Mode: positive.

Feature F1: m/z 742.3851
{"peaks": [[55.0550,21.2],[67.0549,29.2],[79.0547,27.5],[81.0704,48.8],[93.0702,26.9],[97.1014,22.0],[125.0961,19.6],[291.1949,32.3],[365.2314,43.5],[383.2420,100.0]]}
Ion C33H60NO17+, likely [M+NH4]+ of C33H56O17; structure open. (p = 0.83). Energy setting: 27.5.
Fragment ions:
  55.0550: C4H7+
  67.0549: C5H7+
  79.0547: C6H7+
  81.0704: C6H9+
  93.0702: C7H9+
  97.1014: C7H13+
  125.0961: C8H13O+
  291.1949: C18H27O3+
  365.2314: C21H33O5+
  383.2420: C21H35O6+

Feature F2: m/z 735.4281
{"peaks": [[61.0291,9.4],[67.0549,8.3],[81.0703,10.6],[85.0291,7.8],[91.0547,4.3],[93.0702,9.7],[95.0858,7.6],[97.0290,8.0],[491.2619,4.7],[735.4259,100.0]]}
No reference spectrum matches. Ranked ion formulas (unconfirmed): C38H64NaO12+, score 0.28. Fragments with one fitting formula: 97.0290 C5H5O2+, 95.0858 C7H11+, 93.0702 C7H9+, 91.0547 C7H7+, 85.0291 C4H5O2+, 81.0703 C6H9+, 67.0549 C5H7+, 61.0291 C2H5O2+. Commonly read as 91.0547 (benzyl or tropylium), though other structures fit. Energy setting: 27.5.

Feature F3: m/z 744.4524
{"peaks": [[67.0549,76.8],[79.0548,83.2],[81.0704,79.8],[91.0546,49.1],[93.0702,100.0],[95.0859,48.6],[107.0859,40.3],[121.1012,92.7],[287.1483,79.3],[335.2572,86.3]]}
Ion C38H66NO13+, likely [M+NH4]+ of C38H62O13; structure open. (p = 0.81). Energy setting: 27.5.
Fragment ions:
  67.0549: C5H7+
  79.0548: C6H7+
  81.0704: C6H9+
  91.0546: C7H7+
  93.0702: C7H9+
  95.0859: C7H11+
  107.0859: C8H11+
  121.1012: C9H13+
  287.1483: C14H23O6+
  335.2572: C21H35O3+

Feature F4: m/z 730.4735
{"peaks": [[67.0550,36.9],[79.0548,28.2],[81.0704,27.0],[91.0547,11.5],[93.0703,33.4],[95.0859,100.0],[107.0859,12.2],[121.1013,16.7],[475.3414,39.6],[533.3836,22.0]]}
Ion C38H68NO12+, likely [M+NH4]+ of C38H64O12; structure open. (p = 0.72). Energy setting: 27.5.
Fragment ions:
  67.0550: C5H7+
  79.0548: C6H7+
  81.0704: C6H9+
  91.0547: C7H7+
  93.0703: C7H9+
  95.0859: C7H11+
  107.0859: C8H11+
  121.1013: C9H13+
  475.3414: C29H47O5+
  533.3836: C32H53O6+

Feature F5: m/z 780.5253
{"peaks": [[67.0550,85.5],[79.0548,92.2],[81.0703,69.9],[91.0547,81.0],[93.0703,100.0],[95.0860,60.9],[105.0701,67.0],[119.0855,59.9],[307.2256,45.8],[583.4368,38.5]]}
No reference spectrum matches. No formula scored well. Fragments with one fitting formula: 119.0855 C9H11+, 105.0701 C8H9+, 95.0860 C7H11+, 93.0703 C7H9+, 91.0547 C7H7+, 81.0703 C6H9+, 79.0548 C6H7+. Commonly read as 91.0547 (benzyl or tropylium), though other structures fit. Energy setting: 27.5.

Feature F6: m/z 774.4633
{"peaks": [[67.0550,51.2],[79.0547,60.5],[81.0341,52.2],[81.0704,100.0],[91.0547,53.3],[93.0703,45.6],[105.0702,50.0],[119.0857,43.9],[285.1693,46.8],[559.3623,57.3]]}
Ion C39H68NO14+, likely [M+NH4]+ of C39H64O14; structure open. (p = 0.80). Energy setting: 27.5.
Fragment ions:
  67.0550: C5H7+
  79.0547: C6H7+
  81.0341: C5H5O+
  81.0704: C6H9+
  91.0547: C7H7+
  93.0703: C7H9+
  105.0702: C8H9+
  119.0857: C9H11+
  285.1693: C15H25O5+

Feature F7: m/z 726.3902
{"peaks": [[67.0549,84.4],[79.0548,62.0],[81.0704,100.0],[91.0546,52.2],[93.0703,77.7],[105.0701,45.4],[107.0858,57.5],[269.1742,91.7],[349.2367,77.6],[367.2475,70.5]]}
Tentative composition C33H60NO16+. (p = 0.56). Energy setting: 27.5.
Fragment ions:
  67.0549: C5H7+
  79.0548: C6H7+
  81.0704: C6H9+
  91.0546: C7H7+
  93.0703: C7H9+
  105.0701: C8H9+
  107.0858: C8H11+
  269.1742: C15H25O4+
  349.2367: C21H33O4+
  367.2475: C21H35O5+

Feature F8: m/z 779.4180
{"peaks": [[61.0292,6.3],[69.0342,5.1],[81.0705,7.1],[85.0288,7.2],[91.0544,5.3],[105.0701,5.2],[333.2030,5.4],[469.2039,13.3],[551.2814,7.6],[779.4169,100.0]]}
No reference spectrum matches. No formula scored well. Fragments with one fitting formula: 105.0701 C8H9+, 91.0544 C7H7+, 85.0288 C4H5O2+, 81.0705 C6H9+. Commonly read as 91.0544 (benzyl or tropylium), though other structures fit. Energy setting: 27.5.

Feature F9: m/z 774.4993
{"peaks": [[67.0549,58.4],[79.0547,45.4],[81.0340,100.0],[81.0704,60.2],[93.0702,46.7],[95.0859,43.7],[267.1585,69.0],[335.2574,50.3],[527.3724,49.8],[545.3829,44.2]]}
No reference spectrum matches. No formula scored well. Fragments with one fitting formula: 95.0859 C7H11+, 93.0702 C7H9+, 81.0704 C6H9+, 81.0340 C5H5O+, 79.0547 C6H7+, 67.0549 C5H7+. Energy setting: 27.5.

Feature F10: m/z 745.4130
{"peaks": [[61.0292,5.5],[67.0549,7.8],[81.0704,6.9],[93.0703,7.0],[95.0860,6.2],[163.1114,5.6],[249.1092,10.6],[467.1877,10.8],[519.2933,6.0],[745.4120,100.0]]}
Ion C39H62NaO12+, likely [M+Na]+ of C39H62O12; structure open. (p = 0.78). Energy setting: 27.5.
Fragment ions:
  61.0292: C2H5O2+
  67.0549: C5H7+
  81.0704: C6H9+
  93.0703: C7H9+
  95.0860: C7H11+
  163.1114: C11H15O+
  249.1092: C12H18NaO4+
  467.1877: C21H32NaO10+
  519.2933: C27H44NaO8+
  745.4120: precursor

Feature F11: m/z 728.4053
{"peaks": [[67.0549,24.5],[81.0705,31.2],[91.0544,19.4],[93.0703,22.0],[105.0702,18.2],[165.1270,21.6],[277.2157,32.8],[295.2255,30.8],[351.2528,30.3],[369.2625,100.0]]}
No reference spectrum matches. No formula scored well. Fragments with one fitting formula: 105.0702 C8H9+, 93.0703 C7H9+, 91.0544 C7H7+, 81.0705 C6H9+, 67.0549 C5H7+. Commonly read as 91.0544 (benzyl or tropylium), though other structures fit. Energy setting: 27.5.

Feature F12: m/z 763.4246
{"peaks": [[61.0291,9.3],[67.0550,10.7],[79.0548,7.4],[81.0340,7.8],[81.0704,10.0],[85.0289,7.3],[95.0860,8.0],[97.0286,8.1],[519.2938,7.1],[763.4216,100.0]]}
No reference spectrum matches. No formula scored well. Fragments with one fitting formula: 97.0286 C5H5O2+, 95.0860 C7H11+, 85.0289 C4H5O2+, 81.0704 C6H9+, 81.0340 C5H5O+, 79.0548 C6H7+. Energy setting: 27.5.

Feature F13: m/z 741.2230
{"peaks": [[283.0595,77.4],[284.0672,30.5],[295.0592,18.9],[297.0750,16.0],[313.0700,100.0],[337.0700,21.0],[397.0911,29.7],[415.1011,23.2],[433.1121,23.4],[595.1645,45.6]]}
Tentatively 7-O-[alpha-rhamnosyl-(1->2)-glucosyl]isovitexin, CC1OC(OC2C(Oc3cc4oc(-c5ccc(O)cc5)cc(=O)c4c(O)c3C3OC(CO)C(O)C(O)C3O)OC(CO)C(O)C2O)C(O)C(O)C1O or a related isomer (C33H40O19, [M+H]+). Likely class: Flavonoids. (p = 0.52). Energy setting: 27.5.
Chance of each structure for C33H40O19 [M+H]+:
  7-O-[alpha-rhamnosyl-(1->2)-glucosyl]isovitexin, CC1OC(OC2C(Oc3cc4oc(-c5ccc(O)cc5)cc(=O)c4c(O)c3C3OC(CO)C(O)C(O)C3O)OC(CO)C(O)C2O)C(O)C(O)C1O, p=0.20
  CC1OC(OCC2OC(Oc3cc4oc(-c5ccc(O)cc5)cc(=O)c4c(O)c3C3OC(CO)C(O)C(O)C3O)C(O)C(O)C2O)C(O)C(O)C1O, p=0.04
  something else, p=0.76
Fragment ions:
  283.0595: C16H11O5+
  284.0672: C16H12O5+•
  295.0592: C17H11O5+
  297.0750: C17H13O5+
  313.0700: C17H13O6+
  337.0700: C19H13O6+
  397.0911: C21H17O8+
  415.1011: C21H19O9+
  433.1121: C21H21O10+
  595.1645: C27H31O15+

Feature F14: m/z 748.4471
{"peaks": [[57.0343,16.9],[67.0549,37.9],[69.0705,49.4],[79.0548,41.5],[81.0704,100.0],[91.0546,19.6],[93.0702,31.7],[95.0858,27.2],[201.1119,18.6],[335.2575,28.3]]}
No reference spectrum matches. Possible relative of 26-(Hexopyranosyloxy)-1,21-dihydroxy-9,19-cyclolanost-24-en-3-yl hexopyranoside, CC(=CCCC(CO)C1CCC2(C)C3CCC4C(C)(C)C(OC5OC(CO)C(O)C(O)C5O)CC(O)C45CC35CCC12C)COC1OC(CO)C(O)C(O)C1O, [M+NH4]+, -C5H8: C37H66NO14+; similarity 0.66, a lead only. Ranked ion formulas (unconfirmed): C37H66NO14+, score 0.49. Fragments with one fitting formula: 95.0858 C7H11+, 93.0702 C7H9+, 91.0546 C7H7+, 81.0704 C6H9+, 79.0548 C6H7+, 69.0705 C5H9+, 67.0549 C5H7+. Commonly read as 91.0546 (benzyl or tropylium), though other structures fit. Energy setting: 27.5.

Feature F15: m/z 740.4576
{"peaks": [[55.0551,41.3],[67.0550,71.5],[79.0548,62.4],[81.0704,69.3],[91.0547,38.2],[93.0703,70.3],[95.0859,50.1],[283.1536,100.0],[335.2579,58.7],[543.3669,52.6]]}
Tentative composition C39H66NO12+. (p = 0.64). Energy setting: 27.5.
Fragment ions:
  55.0551: C4H7+
  67.0550: C5H7+
  79.0548: C6H7+
  81.0704: C6H9+
  91.0547: C7H7+
  93.0703: C7H9+
  95.0859: C7H11+
  283.1536: C15H23O5+
  335.2579: C21H35O3+
  543.3669: C33H51O6+

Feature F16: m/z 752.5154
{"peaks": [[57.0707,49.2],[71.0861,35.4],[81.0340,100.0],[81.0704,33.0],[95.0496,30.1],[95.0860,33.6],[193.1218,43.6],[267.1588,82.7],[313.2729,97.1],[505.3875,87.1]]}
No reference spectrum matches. Ranked ion formulas (unconfirmed): C38H74NO13+, score 0.54. If C38H74NO13+: main product ions: 313.2729 C19H37O3+, 267.1588 C15H23O4+, 193.1218 C12H17O2+, 95.0860 C7H11+, 95.0496 C6H7O+, 81.0704 C6H9+, 81.0340 C5H5O+, 71.0861 C5H11+, 57.0707 C4H9+. Energy setting: 27.5.

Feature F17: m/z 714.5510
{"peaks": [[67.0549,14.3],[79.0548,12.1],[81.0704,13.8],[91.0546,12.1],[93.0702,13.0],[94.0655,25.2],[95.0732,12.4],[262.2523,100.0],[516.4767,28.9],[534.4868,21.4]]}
Tentatively the lipid HexCer 34:2;O3 (C40H75NO9, [M+H]+). (p = 0.60). Energy setting: 27.5.
Fragment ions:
  67.0549: C5H7+
  79.0548: C6H7+
  81.0704: C6H9+
  91.0546: C7H7+
  93.0702: C7H9+
  94.0655: C6H8N+
  262.2523: C18H32N+
  516.4767: C34H62NO2+
  534.4868: C34H64NO3+

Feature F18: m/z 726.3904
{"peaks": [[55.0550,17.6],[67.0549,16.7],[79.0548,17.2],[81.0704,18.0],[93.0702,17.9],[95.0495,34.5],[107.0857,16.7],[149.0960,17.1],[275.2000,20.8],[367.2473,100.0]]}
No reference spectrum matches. Ranked ion formulas (unconfirmed): C33H60NO16+, score 0.78. If right, neutral C33H56O16, [M+NH4]+. If C33H60NO16+: assigned ions: 367.2473 C21H35O5+, 275.2000 C18H27O2+, 149.0960 C10H13O+, 107.0857 C8H11+, 95.0495 C6H7O+, 93.0702 C7H9+, 81.0704 C6H9+, 79.0548 C6H7+, 67.0549 C5H7+, 55.0550 C4H7+. Energy setting: 27.5.

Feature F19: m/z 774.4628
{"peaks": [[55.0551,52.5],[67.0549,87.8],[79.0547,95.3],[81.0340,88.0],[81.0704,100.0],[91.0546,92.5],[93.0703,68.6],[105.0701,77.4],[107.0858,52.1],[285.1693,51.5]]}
Ion C39H68NO14+, likely [M+NH4]+ of C39H64O14; structure open. (p = 0.81). Energy setting: 27.5.
Fragment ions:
  55.0551: C4H7+
  67.0549: C5H7+
  79.0547: C6H7+
  81.0340: C5H5O+
  81.0704: C6H9+
  91.0546: C7H7+
  93.0703: C7H9+
  105.0701: C8H9+
  107.0858: C8H11+
  285.1693: C15H25O5+

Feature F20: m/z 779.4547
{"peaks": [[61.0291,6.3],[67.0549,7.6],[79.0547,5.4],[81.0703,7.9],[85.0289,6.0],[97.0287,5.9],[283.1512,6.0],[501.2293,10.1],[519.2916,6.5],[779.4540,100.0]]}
Ion C40H68NaO13+, likely [M+Na]+ of C40H68O13; structure open. (p = 0.81). Energy setting: 27.5.
Fragment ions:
  61.0291: C2H5O2+
  67.0549: C5H7+
  79.0547: C6H7+
  81.0703: C6H9+
  85.0289: C4H5O2+
  97.0287: C5H5O2+
  283.1512: C13H24NaO5+
  501.2293: C22H38NaO11+
  519.2916: C27H44NaO8+
  779.4540: precursor

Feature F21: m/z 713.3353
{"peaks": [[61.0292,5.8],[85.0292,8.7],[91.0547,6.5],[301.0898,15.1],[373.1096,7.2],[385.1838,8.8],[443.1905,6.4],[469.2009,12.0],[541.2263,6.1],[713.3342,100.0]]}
Tentative composition C33H54NaO15+. (p = 0.63). Energy setting: 27.5.
Fragment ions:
  61.0292: C2H5O2+
  85.0292: C4H5O2+
  91.0547: C7H7+
  301.0898: C11H18NaO8+
  373.1096: C14H22NaO10+
  385.1838: C17H30NaO8+
  713.3342: precursor

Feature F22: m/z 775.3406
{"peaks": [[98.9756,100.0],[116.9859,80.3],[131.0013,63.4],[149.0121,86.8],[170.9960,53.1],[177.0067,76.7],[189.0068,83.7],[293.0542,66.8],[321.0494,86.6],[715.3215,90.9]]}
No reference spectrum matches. No formula scored well. Neutral losses: C2H4O2 to 715.3215. Energy setting: 27.5.

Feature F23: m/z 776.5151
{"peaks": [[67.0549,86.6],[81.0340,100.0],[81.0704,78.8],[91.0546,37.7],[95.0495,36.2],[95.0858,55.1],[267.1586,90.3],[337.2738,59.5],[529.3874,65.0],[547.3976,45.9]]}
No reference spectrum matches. No formula scored well. Fragments with one fitting formula: 95.0858 C7H11+, 95.0495 C6H7O+, 91.0546 C7H7+, 81.0704 C6H9+, 81.0340 C5H5O+, 67.0549 C5H7+. Commonly read as 91.0546 (benzyl or tropylium), though other structures fit. Energy setting: 27.5.

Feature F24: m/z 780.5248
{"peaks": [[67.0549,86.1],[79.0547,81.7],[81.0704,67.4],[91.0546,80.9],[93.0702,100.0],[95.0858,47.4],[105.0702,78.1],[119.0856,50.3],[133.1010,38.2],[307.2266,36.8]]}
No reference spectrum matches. No formula scored well. Fragments with one fitting formula: 133.1010 C10H13+, 119.0856 C9H11+, 105.0702 C8H9+, 95.0858 C7H11+, 93.0702 C7H9+, 91.0546 C7H7+, 81.0704 C6H9+, 79.0547 C6H7+, 67.0549 C5H7+. Commonly read as 91.0546 (benzyl or tropylium), though other structures fit. Energy setting: 27.5.

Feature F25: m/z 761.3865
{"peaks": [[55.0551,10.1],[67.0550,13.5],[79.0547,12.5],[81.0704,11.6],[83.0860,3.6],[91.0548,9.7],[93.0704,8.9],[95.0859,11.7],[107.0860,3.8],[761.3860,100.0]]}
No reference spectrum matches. No formula scored well. Fragments with one fitting formula: 107.0860 C8H11+, 95.0859 C7H11+, 93.0704 C7H9+, 91.0548 C7H7+, 83.0860 C6H11+, 81.0704 C6H9+, 79.0547 C6H7+. Commonly read as 91.0548 (benzyl or tropylium), though other structures fit. Energy setting: 27.5.

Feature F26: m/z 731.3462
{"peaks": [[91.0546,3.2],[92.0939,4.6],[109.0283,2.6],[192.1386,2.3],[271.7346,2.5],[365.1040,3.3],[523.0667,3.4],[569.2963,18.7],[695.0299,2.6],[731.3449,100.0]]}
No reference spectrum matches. No formula scored well. Fragments with one fitting formula: 109.0283 C6H5O2+, 91.0546 C7H7+. Commonly read as 91.0546 (benzyl or tropylium), though other structures fit. Energy setting: 27.5.

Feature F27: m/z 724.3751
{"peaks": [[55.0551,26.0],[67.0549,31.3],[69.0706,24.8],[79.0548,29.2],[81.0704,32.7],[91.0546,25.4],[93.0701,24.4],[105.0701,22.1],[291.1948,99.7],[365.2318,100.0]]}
Ion C33H58NO16+, likely [M+NH4]+ of C33H54O16; structure open. (p = 0.77). Energy setting: 27.5.
Fragment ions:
  55.0551: C4H7+
  67.0549: C5H7+
  69.0706: C5H9+
  79.0548: C6H7+
  81.0704: C6H9+
  91.0546: C7H7+
  93.0701: C7H9+
  105.0701: C8H9+
  291.1948: C18H27O3+
  365.2318: C21H33O5+

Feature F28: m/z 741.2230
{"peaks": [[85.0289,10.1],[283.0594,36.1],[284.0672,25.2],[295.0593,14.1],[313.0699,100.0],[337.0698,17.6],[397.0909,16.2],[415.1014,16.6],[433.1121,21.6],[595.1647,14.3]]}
Tentatively 7-O-[alpha-rhamnosyl-(1->2)-glucosyl]isovitexin, CC1OC(OC2C(Oc3cc4oc(-c5ccc(O)cc5)cc(=O)c4c(O)c3C3OC(CO)C(O)C(O)C3O)OC(CO)C(O)C2O)C(O)C(O)C1O or a related isomer (C33H40O19, [M+H]+). Likely class: Flavonoids. (p = 0.52). Energy setting: 27.5.
Chance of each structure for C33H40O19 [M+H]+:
  7-O-[alpha-rhamnosyl-(1->2)-glucosyl]isovitexin, CC1OC(OC2C(Oc3cc4oc(-c5ccc(O)cc5)cc(=O)c4c(O)c3C3OC(CO)C(O)C(O)C3O)OC(CO)C(O)C2O)C(O)C(O)C1O, p=0.20
  CC1OC(OCC2OC(Oc3cc4oc(-c5ccc(O)cc5)cc(=O)c4c(O)c3C3OC(CO)C(O)C(O)C3O)C(O)C(O)C2O)C(O)C(O)C1O, p=0.04
  something else, p=0.76
Fragment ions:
  85.0289: C4H5O2+
  283.0594: C16H11O5+
  284.0672: C16H12O5+•
  295.0593: C17H11O5+
  313.0699: C17H13O6+
  337.0698: C19H13O6+
  397.0909: C21H17O8+
  415.1014: C21H19O9+
  433.1121: C21H21O10+
  595.1647: C27H31O15+

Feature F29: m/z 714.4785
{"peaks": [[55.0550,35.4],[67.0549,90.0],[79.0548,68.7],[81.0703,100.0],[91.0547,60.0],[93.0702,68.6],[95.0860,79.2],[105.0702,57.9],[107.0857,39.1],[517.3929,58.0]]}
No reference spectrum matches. Ranked ion formulas (unconfirmed): C38H68NO11+, score 0.56. If C38H68NO11+: fragments: 107.0857 C8H11+, 105.0702 C8H9+, 95.0860 C7H11+, 93.0702 C7H9+, 91.0547 C7H7+, 81.0703 C6H9+, 79.0548 C6H7+, 67.0549 C5H7+, 55.0550 C4H7+. Energy setting: 27.5.

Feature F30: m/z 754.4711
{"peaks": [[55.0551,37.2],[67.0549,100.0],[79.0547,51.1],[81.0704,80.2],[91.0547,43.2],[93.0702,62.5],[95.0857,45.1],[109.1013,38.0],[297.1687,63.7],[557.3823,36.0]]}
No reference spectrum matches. Ranked ion formulas (unconfirmed): C40H68NO12+, score 0.13. Fragments with one fitting formula: 109.1013 C8H13+, 95.0857 C7H11+, 93.0702 C7H9+, 91.0547 C7H7+, 81.0704 C6H9+, 79.0547 C6H7+, 67.0549 C5H7+. Commonly read as 91.0547 (benzyl or tropylium), though other structures fit. Energy setting: 27.5.

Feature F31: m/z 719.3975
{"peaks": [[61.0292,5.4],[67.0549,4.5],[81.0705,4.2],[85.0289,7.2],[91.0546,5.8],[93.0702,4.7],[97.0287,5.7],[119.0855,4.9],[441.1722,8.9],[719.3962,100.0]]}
Ion C37H60NaO12+, likely [M+Na]+ of C37H60O12; structure open. (p = 0.77). Energy setting: 27.5.
Fragment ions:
  61.0292: C2H5O2+
  67.0549: C5H7+
  81.0705: C6H9+
  85.0289: C4H5O2+
  91.0546: C7H7+
  93.0702: C7H9+
  97.0287: C5H5O2+
  119.0855: C9H11+
  441.1722: C19H30NaO10+
  719.3962: precursor

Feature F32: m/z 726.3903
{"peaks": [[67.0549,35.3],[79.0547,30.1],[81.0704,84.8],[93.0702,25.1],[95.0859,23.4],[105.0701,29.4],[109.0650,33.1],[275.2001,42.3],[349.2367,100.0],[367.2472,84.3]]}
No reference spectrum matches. Ranked ion formulas (unconfirmed): C33H60NO16+, score 0.79. If right, neutral C33H56O16, [M+NH4]+. If C33H60NO16+: main product ions: 367.2472 C21H35O5+, 349.2367 C21H33O4+, 275.2001 C18H27O2+, 109.0650 C7H9O+, 105.0701 C8H9+, 95.0859 C7H11+, 93.0702 C7H9+, 81.0704 C6H9+, 79.0547 C6H7+, 67.0549 C5H7+. Energy setting: 27.5.

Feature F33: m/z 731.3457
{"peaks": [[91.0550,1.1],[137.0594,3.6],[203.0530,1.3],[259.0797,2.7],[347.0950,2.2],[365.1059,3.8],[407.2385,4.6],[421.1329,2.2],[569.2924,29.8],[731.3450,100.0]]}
Ion C33H56NaO16+, likely [M+Na]+ of C33H56O16; structure open. (p = 0.82). Energy setting: 27.5.
Fragment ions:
  137.0594: C8H9O2+
  203.0530: C6H12NaO6+
  259.0797: C9H16NaO7+
  347.0950: C12H20NaO10+
  365.1059: C12H22NaO11+
  569.2924: C27H46NaO11+
  731.3450: precursor

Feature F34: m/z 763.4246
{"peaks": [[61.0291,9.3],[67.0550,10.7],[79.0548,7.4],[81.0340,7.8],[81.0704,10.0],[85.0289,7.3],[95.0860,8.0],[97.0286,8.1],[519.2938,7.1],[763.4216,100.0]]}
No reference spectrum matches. No formula scored well. Fragments with one fitting formula: 97.0286 C5H5O2+, 95.0860 C7H11+, 85.0289 C4H5O2+, 81.0704 C6H9+, 81.0340 C5H5O+, 79.0548 C6H7+. Energy setting: 27.5.

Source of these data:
Organism listed for the study: Cycas revoluta
MS platform: Q Exactive
Project: Reference metabolome of Cycas revoluta, several tissues, redundant spectra removed
